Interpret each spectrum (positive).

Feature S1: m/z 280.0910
104.1082|228 [C5H14NO+ choline]
140.0712|23
162.1132|135 [C7H16NO3+]
164.1145|21
176.9941|21
216.1216|30
221.0182|1000 [C5H11NaO6P+ (piece *CCOP(=O)([O-])OCC(O)CO)]
222.0222|82
280.0892|52 [C8H20NNaO6P+ (precursor)]
Call: [M+Na]+ of C8H20NO6P, probably Glycero-3-phosphocholine, C[N+](C)(C)CCOP(=O)([O-])OCC(O)CO. Likely class: Glycerophospholipids. Retention 16 s.
Chance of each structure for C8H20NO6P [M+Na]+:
  Glycero-3-phosphocholine, C[N+](C)(C)CCOP(=O)([O-])OCC(O)CO: 75%
  something else: 25%

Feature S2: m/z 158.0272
112.0226|210 [C5H6NS+ (loss of CH2O2)]
113.0301|1000
114.0355|93
114.0662|21
115.0266|32
140.0164|48 [C6H6NOS+ (loss of H2O)]
158.0265|417 [C6H8NO2S+ (precursor)]
Call: [M+H]+ of C6H7NO2S, probably Cc1ncsc1CC(=O)O. Retention 37 s.
Chance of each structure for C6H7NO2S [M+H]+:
  Cc1ncsc1CC(=O)O: 74%
  something else: 26%

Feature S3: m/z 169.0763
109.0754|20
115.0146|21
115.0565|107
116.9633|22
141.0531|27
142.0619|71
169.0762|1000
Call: Ion formula C11H9N2+; adduct and structure open. A better scan would help confirm this. Retention 146 s.

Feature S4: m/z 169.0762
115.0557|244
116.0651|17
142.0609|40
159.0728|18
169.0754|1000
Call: Ion formula C11H9N2+; adduct and structure open. A better scan would help confirm this. Retention 147 s.

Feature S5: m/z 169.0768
103.0415|7
115.0207|14
115.0533|135 [C9H7+ (loss of C2H2N2)]
116.0594|19
140.0498|10 [C10H6N+ (loss of CH3N)]
141.0586|22
142.0640|36 [C10H8N+ (loss of HCN)]
143.0695|9
160.0754|6
167.0613|8
169.0764|1000 [C11H9N2+ (precursor)]
Call: Tentatively Norharman, c1ccc2c(c1)[nH]c1cnccc12 (C11H8N2, [M+H]+). Retention 158 s.
Chance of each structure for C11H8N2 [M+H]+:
  Norharman, c1ccc2c(c1)[nH]c1cnccc12: 58%
  5-Carboline, c1ccc2c(c1)[nH]c1ccncc12: 5%
  something else: 37%

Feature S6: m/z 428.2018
104.1056|208 [C5H14NO+]
105.1106|39
114.0700|42
140.0679|44
156.0791|36
166.0665|67
173.1028|40
181.1029|42
184.0741|1000
185.0755|67
189.1098|67
209.0973|46 [C15H13O+]
225.0790|43
255.0334|60
255.0665|286
258.1058|49
345.0237|36
428.2068|103 [C17H35NO9P+ (precursor)]
Call: Probably LPC 9:1;O2, C17H34NO9P, as [M+H]+. A better scan would help confirm this. Retention 173 s.

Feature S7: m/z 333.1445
184.1031|35
210.0911|94 [C14H12NO+]
212.1055|53 [C14H14NO+]
213.1015|52 [C13H13N2O+]
227.0829|146 [C13H11N2O2+]
227.1180|236 [C14H15N2O+]
228.1036|60 [C14H14NO2+]
228.1245|47 [C11H18NO4+]
238.0709|39
238.0880|51 [C15H12NO2+ (loss of C2H9NO3)]
240.0902|125
241.0930|59
255.1116|1000 [C15H15N2O2+ (loss of C2H6O3)]
256.1104|199
266.0905|36
268.0829|55
283.1056|58 [C16H15N2O3+ (loss of CH6O2)]
331.2047|56
Call: C17H21N2O5+; most likely C17H20N2O5 as [M+H]+. No structure assigned. Retention 219 s.

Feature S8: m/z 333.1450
167.0701|49 [C9H11O3+]
198.0799|107
199.0872|71 [C12H11N2O+]
212.0968|90
213.0995|149
226.0416|55
226.0750|187
227.1103|110
229.1022|65
237.0961|46
240.0912|159
241.0972|1000 [C14H13N2O2+ (loss of C3H8O3)]
242.1010|202
255.1157|434
256.1043|247
283.1097|546 [C16H15N2O3+ (loss of CH6O2)]
284.1096|84
301.0761|50
Call: C17H21N2O5+; most likely C17H20N2O5 as [M+H]+. No structure assigned. Retention 226 s.

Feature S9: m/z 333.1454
184.0803|97
209.0848|67
211.0945|97 [C11H15O4+]
212.0834|67
213.1013|262 [C13H13N2O+]
226.0770|219
227.0898|94 [C11H15O5+]
228.1181|85
229.0891|92
239.0897|76 [C12H15O5+ (loss of C5H6N2)]
240.0905|313
241.0957|1000 [C14H13N2O2+ (loss of C3H8O3)]
242.1050|151
255.1131|402 [C15H15N2O2+ (loss of C2H6O3)]
256.0906|133
256.1284|75
283.0958|225
284.1084|83
Call: Best ion formula, uncertain: C17H21N2O5+. This ion alone may not settle the call. Retention 227 s.

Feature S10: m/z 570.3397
109.1028|34
138.0225|34
157.1013|34
184.0739|1000
185.0749|97
227.1204|36
258.1216|34
285.0752|35
387.2226|37
391.2154|41
455.3137|57 [C22H48O7P+]
456.3317|44 [C25H46NO6+]
473.2742|62
473.3181|182
474.3211|56
477.1482|40
491.3334|132
552.3266|45 [C26H51NO9P+ (loss of H2O)]
Call: A weak lead: LPC 18:1;O3, C26H52NO10P, [M+H]+. A better scan would help confirm this. Retention 228 s.

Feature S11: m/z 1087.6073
381.3123|197
399.3232|284
400.3313|123
417.3328|570
418.3383|195
439.3153|991 [C27H44NaO3+]
440.3191|239
457.3275|874
458.3322|245
475.3372|891
476.3405|261
479.2809|188
497.2919|519
498.2921|241
537.2834|723
538.2839|199
555.2964|1000
556.2974|325
Call: Ion formula C54H96NaO16S2+; adduct and structure open. Retention 262 s.

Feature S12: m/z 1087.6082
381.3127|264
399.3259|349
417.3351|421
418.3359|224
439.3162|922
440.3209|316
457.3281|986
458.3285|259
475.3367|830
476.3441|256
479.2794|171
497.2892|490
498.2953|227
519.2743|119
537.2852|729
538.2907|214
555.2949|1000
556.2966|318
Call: Ion formula C54H96NaO16S2+; adduct and structure open. Retention 263 s.

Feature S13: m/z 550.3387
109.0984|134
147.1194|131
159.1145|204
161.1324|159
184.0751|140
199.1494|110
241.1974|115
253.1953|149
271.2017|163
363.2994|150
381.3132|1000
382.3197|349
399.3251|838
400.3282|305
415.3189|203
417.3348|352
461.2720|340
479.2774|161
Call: Ion formula C27H52NO8S+; adduct and structure open. Retention 265 s.

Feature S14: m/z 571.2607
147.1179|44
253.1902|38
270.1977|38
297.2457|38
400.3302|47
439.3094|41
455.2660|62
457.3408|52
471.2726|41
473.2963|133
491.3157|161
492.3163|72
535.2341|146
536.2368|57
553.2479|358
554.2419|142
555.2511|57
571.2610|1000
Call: Best ion formula, uncertain: C30H44KO8+. This ion alone may not settle the call. Retention 266 s.

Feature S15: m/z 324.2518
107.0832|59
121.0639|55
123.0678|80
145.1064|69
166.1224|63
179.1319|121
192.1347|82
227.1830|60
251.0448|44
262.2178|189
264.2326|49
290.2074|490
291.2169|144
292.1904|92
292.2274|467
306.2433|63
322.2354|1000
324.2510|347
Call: Best ion formula, uncertain: C19H34NO3+. Retention 268 s.

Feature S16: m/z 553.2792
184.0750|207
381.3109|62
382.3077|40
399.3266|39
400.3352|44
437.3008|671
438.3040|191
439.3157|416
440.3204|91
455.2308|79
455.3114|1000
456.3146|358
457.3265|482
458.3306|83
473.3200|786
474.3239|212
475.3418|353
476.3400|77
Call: C27H46NaO8S+; most likely C27H46O8S as [M+Na]+. No structure assigned. Retention 276 s.

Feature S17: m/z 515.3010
107.0886|258
135.1152|215 [C10H15+]
147.1203|253 [C8H19S+]
149.1335|216 [C11H17+]
159.1171|484 [C12H15+]
161.1370|265 [C9H21S+]
175.1463|342 [C13H19+]
187.1523|273 [C11H23S+]
201.1610|233
213.1595|274
215.1771|298 [C16H23+]
241.1926|251 [C18H25+]
255.2087|221 [C19H27+]
381.3131|1000
399.3249|400 [C24H47O2S+]
400.3249|222
417.3233|210 [C23H45O6+ (loss of C4H2OS)]
461.2601|228 [C23H41O7S+ (loss of C4H6)]
Call: Ion formula C27H47O7S+; adduct and structure open. Retention 278 s.

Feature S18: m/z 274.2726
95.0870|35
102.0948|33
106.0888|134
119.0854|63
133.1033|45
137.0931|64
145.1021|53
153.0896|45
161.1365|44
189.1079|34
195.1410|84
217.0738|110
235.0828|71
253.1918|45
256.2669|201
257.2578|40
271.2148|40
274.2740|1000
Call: Ion formula C16H36NO2+; adduct and structure open. A better scan would help confirm this. Retention 286 s.

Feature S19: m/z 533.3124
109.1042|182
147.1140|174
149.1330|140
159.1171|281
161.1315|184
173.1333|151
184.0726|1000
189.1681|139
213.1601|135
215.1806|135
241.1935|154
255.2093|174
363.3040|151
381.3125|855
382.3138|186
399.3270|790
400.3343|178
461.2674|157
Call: Low-mass fragments fit 159.1171 C12H15+, 149.1330 C11H17+. Retention 291 s.

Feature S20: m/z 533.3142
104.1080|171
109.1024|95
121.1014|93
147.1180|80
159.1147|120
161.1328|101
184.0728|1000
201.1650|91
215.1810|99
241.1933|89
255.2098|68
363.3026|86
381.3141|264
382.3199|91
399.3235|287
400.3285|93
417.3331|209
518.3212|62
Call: Low-mass fragments fit 161.1328 C12H17+, 121.1014 C9H13+, 109.1024 C8H13+, 104.1080 C5H14NO+. Often a marker: 104.1080 (choline); isomers are possible. Retention 298 s.

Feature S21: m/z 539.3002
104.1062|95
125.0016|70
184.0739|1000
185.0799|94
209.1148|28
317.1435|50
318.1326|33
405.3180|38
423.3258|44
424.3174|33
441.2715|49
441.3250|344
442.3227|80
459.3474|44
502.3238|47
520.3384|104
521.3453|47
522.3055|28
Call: Losses from the precursor: H3PO4 to 441.3250. Low-mass fragments fit 104.1062 C5H14NO+. Retention 305 s.

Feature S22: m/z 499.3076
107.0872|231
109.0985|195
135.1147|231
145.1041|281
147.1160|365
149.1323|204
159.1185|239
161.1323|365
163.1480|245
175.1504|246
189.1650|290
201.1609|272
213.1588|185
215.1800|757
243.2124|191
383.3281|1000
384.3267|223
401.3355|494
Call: Ion formula C27H47O6S+; adduct and structure open. Retention 319 s.

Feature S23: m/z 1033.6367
161.1310|21
203.1774|24
243.2069|28
365.3181|99 [C27H41+]
383.3293|288 [C27H43O+]
384.3333|91
385.3399|20
401.3397|560 [C27H45O2+]
402.3419|149
463.2857|194
464.2897|58
481.2977|1000
482.1992|21
482.3016|291
483.2968|85
484.2994|21
499.3089|26
517.3083|26
Call: Best ion formula, uncertain: C54H97O14S2+. Likely class: Steroids and steroid derivatives. Retention 322 s.

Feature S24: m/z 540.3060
104.1068|337 [C5H14NO+]
125.0021|59
146.9794|144
184.0734|1000 [C5H15NO4P+]
185.0775|58
258.0504|44 [C10H13NO5P+]
423.3184|176
437.2040|48 [C23H34O6P+]
441.3379|341
442.3334|106 [C28H44NO3+ (loss of H3PO4)]
459.3362|139
460.3423|53
481.1342|59
481.1654|47
481.2220|217
481.2382|246 [C25H38O7P+ (loss of C3H9N)]
482.1931|68
482.2384|71
Call: Best ion formula, uncertain: C28H47NO7P+. Retention 333 s.

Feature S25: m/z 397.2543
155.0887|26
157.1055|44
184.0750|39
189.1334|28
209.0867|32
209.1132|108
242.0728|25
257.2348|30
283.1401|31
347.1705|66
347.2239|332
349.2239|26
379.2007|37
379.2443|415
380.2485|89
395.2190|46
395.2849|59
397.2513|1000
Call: Best ion formula, uncertain: C20H38NaO6+. A better scan would help confirm this. Retention 336 s.

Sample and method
Source given for the study: animalia
Mass spectrometer: maXis
Preparation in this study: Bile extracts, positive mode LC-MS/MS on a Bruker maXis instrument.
Method: positive mode LC-MS/MS, maXis
Material: bile
Title: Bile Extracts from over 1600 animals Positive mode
